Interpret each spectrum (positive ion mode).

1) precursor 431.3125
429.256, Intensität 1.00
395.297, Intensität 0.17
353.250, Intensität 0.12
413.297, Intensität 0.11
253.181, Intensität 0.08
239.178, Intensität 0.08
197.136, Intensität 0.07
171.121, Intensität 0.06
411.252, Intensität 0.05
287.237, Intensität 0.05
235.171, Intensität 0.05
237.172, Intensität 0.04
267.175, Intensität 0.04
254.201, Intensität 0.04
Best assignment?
Composition C27H43O4+; not identified further. This scan alone may not settle the call. Retention 285 s.

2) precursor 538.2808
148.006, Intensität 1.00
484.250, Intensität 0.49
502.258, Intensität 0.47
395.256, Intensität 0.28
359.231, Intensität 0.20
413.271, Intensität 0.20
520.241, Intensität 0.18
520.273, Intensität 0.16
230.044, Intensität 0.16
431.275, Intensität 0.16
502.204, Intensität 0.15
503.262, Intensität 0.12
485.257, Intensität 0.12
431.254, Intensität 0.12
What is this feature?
[M+Na]+ of C26H45NO7S; a weak lead is CC(CCC(=O)NCCS(=O)(=O)O)C1C(O)CC2C3C(O)CC4CC(O)CCC4(C)C3CCC21C or something close to it. Retention 285 s.
Peaks:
148.006: C4H6NO3S+
431.254: C24H40NaO3S+
520.273: C26H43NNaO6S+ loss of H2O
Structure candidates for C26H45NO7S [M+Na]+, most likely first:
5% CC(CCC(=O)NCCS(=O)(=O)O)C1CCC2C3C(O)CC4CC(O)CCC4(C)C3(O)CCC12C
5% CC(CCC(=O)NCCS(=O)(=O)O)C1C(O)CC2C3C(O)CC4CC(O)CCC4(C)C3CCC21C
4% Taurocholic acid, CC(CCC(=O)NCCS(=O)(=O)O)C1CCC2C3C(O)CC4CC(O)CCC4(C)C3CC(O)C12C
86% something else

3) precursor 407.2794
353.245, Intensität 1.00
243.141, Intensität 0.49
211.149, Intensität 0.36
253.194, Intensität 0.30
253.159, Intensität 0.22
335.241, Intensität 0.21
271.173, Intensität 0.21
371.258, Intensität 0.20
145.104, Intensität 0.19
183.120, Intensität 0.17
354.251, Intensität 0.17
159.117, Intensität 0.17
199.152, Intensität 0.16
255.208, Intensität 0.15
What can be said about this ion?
Composition C24H39O5+; not identified further. This scan alone may not settle the call. Much of the strong signal is not assigned to this ion. Retention 286 s.

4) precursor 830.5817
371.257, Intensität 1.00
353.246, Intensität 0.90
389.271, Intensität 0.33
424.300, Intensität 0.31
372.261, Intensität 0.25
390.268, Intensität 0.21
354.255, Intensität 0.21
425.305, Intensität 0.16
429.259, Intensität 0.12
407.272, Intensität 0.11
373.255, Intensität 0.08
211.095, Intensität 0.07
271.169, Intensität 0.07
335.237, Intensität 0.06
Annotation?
Tentative composition C48H80NO10+. This ion alone may not settle the call. Retention 288 s.
Peaks:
211.095: C11H15O4+
271.169: C18H23O2+
335.237: C24H31O+
353.246: C24H33O2+
371.257: C24H35O3+
407.272: C31H35+
424.300: C31H38N+
425.305: C28H41O3+

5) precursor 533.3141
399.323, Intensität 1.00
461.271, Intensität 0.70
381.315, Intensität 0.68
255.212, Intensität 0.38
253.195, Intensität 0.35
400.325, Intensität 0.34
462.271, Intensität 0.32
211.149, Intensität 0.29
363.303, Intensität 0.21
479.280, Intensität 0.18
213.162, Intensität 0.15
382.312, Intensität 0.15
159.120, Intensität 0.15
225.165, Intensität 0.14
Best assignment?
Composition C27H49O8S+; not identified further. Class: Steroids and steroid derivatives. Retention 289 s.
Peaks:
159.120: C9H19S+
213.162: C16H21+
253.195: C19H25+
381.315: C24H45OS+
461.271: C27H41O4S+ loss of H8O4
479.280: C27H43O5S+ loss of 3 H2O

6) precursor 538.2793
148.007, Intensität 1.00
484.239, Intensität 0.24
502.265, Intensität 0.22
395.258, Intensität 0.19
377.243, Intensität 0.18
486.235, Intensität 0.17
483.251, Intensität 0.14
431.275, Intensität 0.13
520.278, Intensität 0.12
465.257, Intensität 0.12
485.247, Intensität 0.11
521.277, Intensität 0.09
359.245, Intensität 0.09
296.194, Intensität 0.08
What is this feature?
Likely Taurocholic acid, CC(CCC(=O)NCCS(=O)(=O)O)C1CCC2C3C(O)CC4CC(O)CCC4(C)C3CC(O)C12C or a close isomer (C26H45NO7S, [M+Na]+). Retention 301 s.
Peaks:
148.007: C4H6NO3S+
359.245: C19H35O6+
Structure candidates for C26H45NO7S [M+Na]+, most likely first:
10% CC(CCC(=O)O)C1CCC2C3C(O)CC4CC(NCCS(=O)(=O)O)CCC4(C)C3CC(O)C12C
5% Taurocholic acid, CC(CCC(=O)NCCS(=O)(=O)O)C1CCC2C3C(O)CC4CC(O)CCC4(C)C3CC(O)C12C
4% CC(CCC(=O)NCCS(=O)(=O)O)C1CCC2C3(O)CCC4CC(O)CCC4(C)C3CC(O)C12C
4% CC(CCC(=O)NCCS(=O)(=O)O)C1CCC2C3CC(O)C4CC(O)CCC4(C)C3CC(O)C12C
77% something else

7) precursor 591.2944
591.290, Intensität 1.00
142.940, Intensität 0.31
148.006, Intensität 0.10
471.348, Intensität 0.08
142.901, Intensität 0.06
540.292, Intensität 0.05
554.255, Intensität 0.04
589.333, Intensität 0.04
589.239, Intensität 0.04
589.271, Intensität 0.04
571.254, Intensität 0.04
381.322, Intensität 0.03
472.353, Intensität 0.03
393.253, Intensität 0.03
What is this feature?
Tentative composition C30H48NaO8S+. Retention 309 s.
Peaks:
142.940: C2NaO4S+
381.322: C24H45OS+
471.348: C28H48NaO4+
591.290: precursor

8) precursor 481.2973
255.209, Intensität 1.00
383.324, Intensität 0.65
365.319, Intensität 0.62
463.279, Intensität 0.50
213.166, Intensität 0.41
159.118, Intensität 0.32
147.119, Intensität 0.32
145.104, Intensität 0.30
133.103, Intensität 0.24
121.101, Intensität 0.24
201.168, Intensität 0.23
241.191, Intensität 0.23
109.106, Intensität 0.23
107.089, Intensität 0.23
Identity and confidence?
C27H45O5S+; most likely C27H48O7S as [M+H-2H2O]+. No structure assigned. Class: Steroids and steroid derivatives. This scan alone may not settle the call. Retention 318 s.
Peaks:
121.101: C9H13+
133.103: C10H13+
145.104: C8H17S+
147.119: C8H19S+
201.168: C12H25S+
255.209: C19H27+

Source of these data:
Source given for the study: animalia
Mass spectrometer: maXis
Preparation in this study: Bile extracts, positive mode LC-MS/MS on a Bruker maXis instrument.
This injection: method: positive mode LC-MS/MS, maXis; material: bile
Project: Bile Extracts from over 1600 animals Positive mode
Keywords: Bile Acids, Animals, Bile Salts
MassIVE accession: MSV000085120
